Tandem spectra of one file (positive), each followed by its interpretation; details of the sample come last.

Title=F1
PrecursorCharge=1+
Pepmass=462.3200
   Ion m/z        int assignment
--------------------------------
   81.0700        211    C6H9+
   95.0855        231   C7H11+
   99.0442        128  C5H7O2+
  107.0855        137   C8H11+
  109.1013        146   C8H13+
  121.1012        142
  147.1168        103  C11H15+
  159.1167        109  C12H15+
  271.2053        120 C19H27O+
  289.2166        125 C19H29O2+
  290.2111       1000 C18H28NO2+
  291.2142        171
  362.2317        353 C21H32NO4+
  462.3205        515 precursor
Assignment: Ion formula probably C27H44NO5+. Observed at 4.2 min.

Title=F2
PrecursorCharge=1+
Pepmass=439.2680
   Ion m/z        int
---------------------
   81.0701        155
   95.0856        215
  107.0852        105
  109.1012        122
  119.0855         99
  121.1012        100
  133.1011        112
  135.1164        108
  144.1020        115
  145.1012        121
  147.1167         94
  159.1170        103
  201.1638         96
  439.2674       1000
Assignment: By mass alone: 159.1170 C12H15+, 147.1167 C11H15+, 145.1012 C11H13+, 135.1164 C10H15+, 119.0855 C9H11+, 109.1012 C8H13+, 107.0852 C8H11+, 95.0856 C7H11+, 81.0701 C6H9+. No formula scored well. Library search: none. Observed at 4.1 min.

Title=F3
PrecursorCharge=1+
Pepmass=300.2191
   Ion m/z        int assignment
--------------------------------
   55.0547        216    C4H7+
   67.0545        295    C5H7+
   79.0544        357    C6H7+
   81.0700        467    C6H9+
   93.0698        521    C7H9+
   95.0854        270   C7H11+
   97.1013        287   C7H13+
  107.0854        452   C8H11+
  109.1013        211   C8H13+
  121.1012        378
  125.0962        221  C8H13O+
  135.0806        207  C9H11O+
  163.1481       1000  C12H19+
  283.1712        580
Assignment: Ion formula probably C16H30NO4+. A better scan would help confirm this. Observed at 4.2 min.

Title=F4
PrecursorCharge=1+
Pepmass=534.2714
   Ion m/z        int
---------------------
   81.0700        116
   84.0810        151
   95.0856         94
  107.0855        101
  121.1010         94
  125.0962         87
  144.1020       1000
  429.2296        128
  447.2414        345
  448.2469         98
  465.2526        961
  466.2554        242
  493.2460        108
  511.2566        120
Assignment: By mass alone: 107.0855 C8H11+, 95.0856 C7H11+, 84.0810 C5H10N+, 81.0700 C6H9+. Candidate ion formulas, none certain: C25H44NO9S+ (score 0.18, explains 96%); C28H40NO9+ (score 0.08, explains 96%). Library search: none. Observed at 4.1 min.

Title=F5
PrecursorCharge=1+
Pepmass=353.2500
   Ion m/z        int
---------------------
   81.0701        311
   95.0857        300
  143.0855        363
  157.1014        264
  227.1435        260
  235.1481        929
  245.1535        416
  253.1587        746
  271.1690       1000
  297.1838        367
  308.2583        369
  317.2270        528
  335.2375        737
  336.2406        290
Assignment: By mass alone: 157.1014 C12H13+, 143.0855 C11H11+, 95.0857 C7H11+, 81.0701 C6H9+. No formula scored well. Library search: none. Observed at 4.0 min.

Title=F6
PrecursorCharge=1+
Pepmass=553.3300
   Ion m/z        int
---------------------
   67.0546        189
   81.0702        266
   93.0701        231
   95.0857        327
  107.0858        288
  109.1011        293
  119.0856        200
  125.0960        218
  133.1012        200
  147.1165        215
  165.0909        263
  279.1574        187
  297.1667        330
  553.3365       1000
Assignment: By mass alone: 147.1165 C11H15+, 119.0856 C9H11+, 109.1011 C8H13+, 107.0858 C8H11+, 95.0857 C7H11+, 93.0701 C7H9+, 81.0702 C6H9+, 67.0546 C5H7+. No formula scored well. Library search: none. Observed at 4.2 min.

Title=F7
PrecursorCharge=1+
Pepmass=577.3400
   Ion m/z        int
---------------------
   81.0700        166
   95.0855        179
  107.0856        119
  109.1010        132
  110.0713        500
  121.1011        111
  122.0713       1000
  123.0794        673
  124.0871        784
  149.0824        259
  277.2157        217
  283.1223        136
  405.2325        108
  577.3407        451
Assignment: By mass alone: 109.1010 C8H13+, 107.0856 C8H11+, 95.0855 C7H11+, 81.0700 C6H9+. No formula scored well. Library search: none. Observed at 4.1 min.

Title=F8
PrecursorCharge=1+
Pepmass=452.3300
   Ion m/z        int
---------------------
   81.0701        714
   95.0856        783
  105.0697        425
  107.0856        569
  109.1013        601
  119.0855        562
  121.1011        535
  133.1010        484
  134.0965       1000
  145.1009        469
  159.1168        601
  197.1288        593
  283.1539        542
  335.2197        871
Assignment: By mass alone: 159.1168 C12H15+, 145.1009 C11H13+, 134.0965 C9H12N+, 119.0855 C9H11+, 109.1013 C8H13+, 107.0856 C8H11+, 105.0697 C8H9+, 95.0856 C7H11+, 81.0701 C6H9+. No formula scored well. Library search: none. Observed at 4.0 min.

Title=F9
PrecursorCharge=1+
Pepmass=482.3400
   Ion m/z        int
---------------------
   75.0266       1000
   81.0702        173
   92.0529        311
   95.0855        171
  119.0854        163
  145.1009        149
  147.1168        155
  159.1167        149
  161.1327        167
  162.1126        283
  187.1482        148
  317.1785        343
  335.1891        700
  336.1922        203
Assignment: By mass alone: 161.1327 C12H17+, 159.1167 C12H15+, 147.1168 C11H15+, 145.1009 C11H13+, 119.0854 C9H11+, 95.0855 C7H11+, 81.0702 C6H9+. No formula scored well. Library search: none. Observed at 4.2 min.

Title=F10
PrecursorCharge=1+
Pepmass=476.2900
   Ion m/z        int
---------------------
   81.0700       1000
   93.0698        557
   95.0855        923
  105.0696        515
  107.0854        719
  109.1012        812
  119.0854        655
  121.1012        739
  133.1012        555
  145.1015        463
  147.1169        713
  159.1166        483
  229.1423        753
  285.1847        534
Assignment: By mass alone: 159.1166 C12H15+, 147.1169 C11H15+, 145.1015 C11H13+, 119.0854 C9H11+, 109.1012 C8H13+, 107.0854 C8H11+, 105.0696 C8H9+, 95.0855 C7H11+, 93.0698 C7H9+, 81.0700 C6H9+. Candidate ion formulas, none certain: C29H38N3O3+ (score 0.09, explains 100%). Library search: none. Observed at 4.1 min.

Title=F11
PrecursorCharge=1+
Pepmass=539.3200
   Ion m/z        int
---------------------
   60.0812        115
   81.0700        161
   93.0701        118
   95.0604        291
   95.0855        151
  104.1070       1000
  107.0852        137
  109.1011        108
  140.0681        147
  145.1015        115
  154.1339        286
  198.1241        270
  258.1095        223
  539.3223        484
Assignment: By mass alone: 145.1015 C11H13+, 109.1011 C8H13+, 107.0852 C8H11+, 104.1070 C5H14NO+, 95.0855 C7H11+, 95.0604 C5H7N2+, 93.0701 C7H9+, 81.0700 C6H9+, 60.0812 C3H10N+. No formula scored well. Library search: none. Observed at 4.0 min.

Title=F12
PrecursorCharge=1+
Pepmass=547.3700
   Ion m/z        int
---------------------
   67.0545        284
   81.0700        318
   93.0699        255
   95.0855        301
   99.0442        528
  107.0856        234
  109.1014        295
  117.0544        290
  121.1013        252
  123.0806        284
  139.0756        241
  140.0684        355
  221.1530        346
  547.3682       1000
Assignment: By mass alone: 117.0544 C5H9O3+, 109.1014 C8H13+, 107.0856 C8H11+, 95.0855 C7H11+, 93.0699 C7H9+, 81.0700 C6H9+, 67.0545 C5H7+. No formula scored well. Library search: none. Observed at 4.1 min.

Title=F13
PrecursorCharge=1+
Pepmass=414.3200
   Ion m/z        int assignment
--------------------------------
   60.0812         47  C3H10N+
   81.0701         81    C6H9+
   85.0286        235  C4H5O2+
   95.0855        100   C7H11+
  107.0856         57   C8H11+
  109.1013         66   C8H13+
  118.0863       1000 C5H12NO2+
  121.1014         47
  133.1011         50
  145.1015         54  C11H13+
  147.1169         57  C11H15+
  159.1170         52  C12H15+
  397.3103         97
  414.3227        257 precursor
Assignment: Ion formula probably C23H44NO5+. Observed at 4.1 min.

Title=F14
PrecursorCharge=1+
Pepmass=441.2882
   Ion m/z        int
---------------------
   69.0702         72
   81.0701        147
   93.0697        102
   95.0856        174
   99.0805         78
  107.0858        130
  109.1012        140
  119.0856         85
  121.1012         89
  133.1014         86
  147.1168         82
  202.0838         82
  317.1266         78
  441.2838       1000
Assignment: By mass alone: 147.1168 C11H15+, 119.0856 C9H11+, 109.1012 C8H13+, 107.0858 C8H11+, 95.0856 C7H11+, 93.0697 C7H9+, 81.0701 C6H9+, 69.0702 C5H9+. No formula scored well. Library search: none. Observed at 4.1 min.

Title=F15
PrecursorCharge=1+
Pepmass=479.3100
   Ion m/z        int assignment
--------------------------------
   81.0701        255    C6H9+
   95.0856        299   C7H11+
   99.0441        189  C5H7O2+
  107.0856        215   C8H11+
  109.1011        262   C8H13+
  121.1012        207
  126.0220        260
  145.1011        219  C11H13+
  159.1167        262  C12H15+
  161.1326        188  C12H17+
  251.1793        388  C19H23+
  269.1899        516 C19H25O+
  287.2000        754
  305.2102       1000
Assignment: Ion formula probably C29H44NaO4+. Another ion of the same compound would help confirm this. Observed at 4.2 min.

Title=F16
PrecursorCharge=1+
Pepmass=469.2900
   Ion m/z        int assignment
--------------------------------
   95.0857        586   C7H11+
  107.0856        477   C8H11+
  109.1011        509   C8H13+
  119.0856        769   C9H11+
  140.0681        716
  145.1012        700  C11H13+
  159.1168       1000  C12H15+
  161.1325        535  C12H17+
  171.1168        460  C13H15+
  173.1326        677  C13H17+
  175.1118        549 C12H15O+
  185.1327        519  C14H17+
  187.1481        515  C14H19+
  405.2784        828 C26H38NaO2+
Assignment: Ion formula probably C27H42NaO5+. Another ion of the same compound would help confirm this. Observed at 4.1 min.

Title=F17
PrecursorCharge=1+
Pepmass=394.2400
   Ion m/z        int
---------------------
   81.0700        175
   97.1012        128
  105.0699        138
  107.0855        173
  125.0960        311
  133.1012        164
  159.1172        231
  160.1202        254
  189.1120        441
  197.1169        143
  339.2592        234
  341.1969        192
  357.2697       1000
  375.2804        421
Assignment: By mass alone: 159.1172 C12H15+, 107.0855 C8H11+, 105.0699 C8H9+, 97.1012 C7H13+, 81.0700 C6H9+. No formula scored well. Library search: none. Observed at 4.0 min.

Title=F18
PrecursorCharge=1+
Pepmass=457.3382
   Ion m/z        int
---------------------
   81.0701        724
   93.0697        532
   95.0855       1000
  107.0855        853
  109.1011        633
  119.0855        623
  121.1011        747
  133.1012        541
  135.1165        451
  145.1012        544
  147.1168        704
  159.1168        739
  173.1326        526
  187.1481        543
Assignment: By mass alone: 173.1326 C13H17+, 159.1168 C12H15+, 147.1168 C11H15+, 145.1012 C11H13+, 135.1165 C10H15+, 119.0855 C9H11+, 109.1011 C8H13+, 107.0855 C8H11+, 95.0855 C7H11+, 93.0697 C7H9+, 81.0701 C6H9+. Candidate ion formulas, none certain: C23H45N4O5+ (score 0.46, explains 100%). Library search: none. Observed at 4.2 min.

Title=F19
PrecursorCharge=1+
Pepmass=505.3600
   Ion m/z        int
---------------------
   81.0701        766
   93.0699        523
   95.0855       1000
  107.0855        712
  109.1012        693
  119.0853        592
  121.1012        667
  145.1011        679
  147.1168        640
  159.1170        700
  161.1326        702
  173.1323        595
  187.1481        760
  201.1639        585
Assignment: By mass alone: 173.1323 C13H17+, 161.1326 C12H17+, 159.1170 C12H15+, 147.1168 C11H15+, 145.1011 C11H13+, 119.0853 C9H11+, 109.1012 C8H13+, 107.0855 C8H11+, 95.0855 C7H11+, 93.0699 C7H9+, 81.0701 C6H9+. No formula scored well. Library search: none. Observed at 4.1 min.

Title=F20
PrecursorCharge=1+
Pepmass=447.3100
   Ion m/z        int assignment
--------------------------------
   81.0701        162    C6H9+
   95.0856        184   C7H11+
  107.0854        154   C8H11+
  109.1011        118   C8H13+
  121.1011        139
  135.1169        111  C10H15+
  145.1013        107  C11H13+
  147.1169        101  C11H15+
  159.1167        125  C12H15+
  253.1949        463  C19H25+
  271.2054       1000 C19H27O+
  272.2087        238
  276.1955        334
  289.2159        340 C19H29O2+
Assignment: C27H43O5+; most likely C27H42O5 as [M+H]+. No structure assigned. Class: Steroids and steroid derivatives. Observed at 4.1 min.

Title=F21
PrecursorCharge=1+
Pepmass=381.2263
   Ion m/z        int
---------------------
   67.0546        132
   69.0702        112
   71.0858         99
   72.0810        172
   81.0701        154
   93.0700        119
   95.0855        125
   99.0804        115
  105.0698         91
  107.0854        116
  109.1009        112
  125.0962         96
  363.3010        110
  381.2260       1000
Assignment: By mass alone: 109.1009 C8H13+, 107.0854 C8H11+, 105.0698 C8H9+, 95.0855 C7H11+, 93.0700 C7H9+, 81.0701 C6H9+, 72.0810 C4H10N+, 71.0858 C5H11+, 69.0702 C5H9+, 67.0546 C5H7+. No formula scored well. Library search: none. Observed at 4.1 min.

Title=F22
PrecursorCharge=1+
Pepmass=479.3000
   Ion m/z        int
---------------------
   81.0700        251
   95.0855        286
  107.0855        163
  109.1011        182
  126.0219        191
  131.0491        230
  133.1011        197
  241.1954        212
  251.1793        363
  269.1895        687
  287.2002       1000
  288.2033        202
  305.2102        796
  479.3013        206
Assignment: By mass alone: 109.1011 C8H13+, 107.0855 C8H11+, 95.0855 C7H11+, 81.0700 C6H9+. No formula scored well. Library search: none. Observed at 4.0 min.

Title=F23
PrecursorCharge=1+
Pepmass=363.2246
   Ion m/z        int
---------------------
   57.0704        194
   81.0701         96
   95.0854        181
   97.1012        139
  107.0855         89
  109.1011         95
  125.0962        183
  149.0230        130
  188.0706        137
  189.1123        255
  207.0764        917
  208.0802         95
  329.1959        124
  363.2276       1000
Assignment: By mass alone: 109.1011 C8H13+, 107.0855 C8H11+, 97.1012 C7H13+, 95.0854 C7H11+, 81.0701 C6H9+, 57.0704 C4H9+. No formula scored well. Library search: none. Observed at 4.1 min.

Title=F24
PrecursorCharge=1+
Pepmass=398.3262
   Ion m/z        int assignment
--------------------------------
   67.0546         54    C5H7+
   69.0703         40    C5H9+
   71.0858         38   C5H11+
   73.0286         42  C3H5O2+
   81.0701         79    C6H9+
   93.0698         47    C7H9+
   95.0855         54   C7H11+
  102.0914        173 C5H12NO+
  109.1012         51   C8H13+
  227.1278         40 C12H19O4+
  317.1772         54
  335.1880         72
  363.1786         74
  398.3266       1000 precursor
Assignment: Ion formula probably C23H44NO4+. A better scan would help confirm this. Observed at 4.2 min.

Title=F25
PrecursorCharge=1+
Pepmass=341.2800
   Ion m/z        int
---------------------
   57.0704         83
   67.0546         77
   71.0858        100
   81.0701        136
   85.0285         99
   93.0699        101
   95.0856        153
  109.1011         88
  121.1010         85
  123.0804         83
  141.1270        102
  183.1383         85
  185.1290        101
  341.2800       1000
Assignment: Candidate ion formulas, none certain: C19H37N2O3+ (score 0.63, explains 91%). Top candidate: [M+H]+ of C19H36N2O3. Assuming C19H37N2O3+: assigned ions: 185.1290 C9H17N2O2+, 183.1383 C11H19O2+, 141.1270 C9H17O+, 123.0804 C8H11O+, 109.1011 C8H13+, 95.0856 C7H11+, 93.0699 C7H9+, 85.0285 C4H5O2+, 81.0701 C6H9+, 71.0858 C5H11+, 67.0546 C5H7+, 57.0704 C4H9+. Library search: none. Observed at 4.1 min.

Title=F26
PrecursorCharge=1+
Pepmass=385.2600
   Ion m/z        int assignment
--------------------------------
   67.0546        102    C5H7+
   69.0703         87    C5H9+
   81.0701        150    C6H9+
   85.0285        296  C4H5O2+
   93.0698        120    C7H9+
   95.0855        190   C7H11+
  107.0853         82   C8H11+
  109.1011        145   C8H13+
  121.1012        104
  155.1064         83 C9H15O2+
  250.1436        309
  268.1541        387
  269.1595        103
  385.2557       1000 precursor
Assignment: Ion formula probably C21H37O6+. Observed at 4.0 min.

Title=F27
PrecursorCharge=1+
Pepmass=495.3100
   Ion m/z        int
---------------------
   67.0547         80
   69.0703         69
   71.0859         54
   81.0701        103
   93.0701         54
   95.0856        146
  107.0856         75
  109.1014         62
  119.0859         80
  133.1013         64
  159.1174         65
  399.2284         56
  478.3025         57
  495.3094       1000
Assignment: By mass alone: 159.1174 C12H15+, 119.0859 C9H11+, 109.1014 C8H13+, 107.0856 C8H11+, 95.0856 C7H11+, 93.0701 C7H9+, 81.0701 C6H9+, 71.0859 C5H11+, 69.0703 C5H9+, 67.0547 C5H7+. No formula scored well. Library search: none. Observed at 4.2 min.

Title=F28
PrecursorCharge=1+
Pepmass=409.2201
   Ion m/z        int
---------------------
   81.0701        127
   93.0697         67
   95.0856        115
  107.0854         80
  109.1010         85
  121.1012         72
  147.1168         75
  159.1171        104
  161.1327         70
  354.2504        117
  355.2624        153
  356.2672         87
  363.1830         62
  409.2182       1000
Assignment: By mass alone: 161.1327 C12H17+, 159.1171 C12H15+, 147.1168 C11H15+, 109.1010 C8H13+, 107.0854 C8H11+, 95.0856 C7H11+, 93.0697 C7H9+, 81.0701 C6H9+. No formula scored well. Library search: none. Observed at 4.0 min.

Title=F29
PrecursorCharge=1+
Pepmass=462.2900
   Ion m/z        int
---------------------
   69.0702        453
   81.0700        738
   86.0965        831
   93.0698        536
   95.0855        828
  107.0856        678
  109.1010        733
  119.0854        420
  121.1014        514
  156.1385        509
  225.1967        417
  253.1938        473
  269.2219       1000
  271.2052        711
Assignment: By mass alone: 119.0854 C9H11+, 109.1010 C8H13+, 107.0856 C8H11+, 95.0855 C7H11+, 93.0698 C7H9+, 86.0965 C5H12N+, 81.0700 C6H9+, 69.0702 C5H9+. No formula scored well. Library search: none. Observed at 4.1 min.

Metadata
Species: Mus musculus
Acquired on: Q Exactive
Study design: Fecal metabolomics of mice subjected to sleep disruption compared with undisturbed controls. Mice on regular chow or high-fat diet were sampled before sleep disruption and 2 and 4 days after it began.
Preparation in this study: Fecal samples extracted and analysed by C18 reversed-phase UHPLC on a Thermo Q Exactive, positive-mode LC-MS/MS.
Treatment: sleep disruption
Material: feces
Time: before sleep disruption
Latitude and longitude as deposited: 42.06 N, 87.67 W
Strain: C57BL/6N
Medium: regular chow diet
Method: C18 RP UHPLC, Q Exactive, positive mode
Title: ONR MouseStudy
Repository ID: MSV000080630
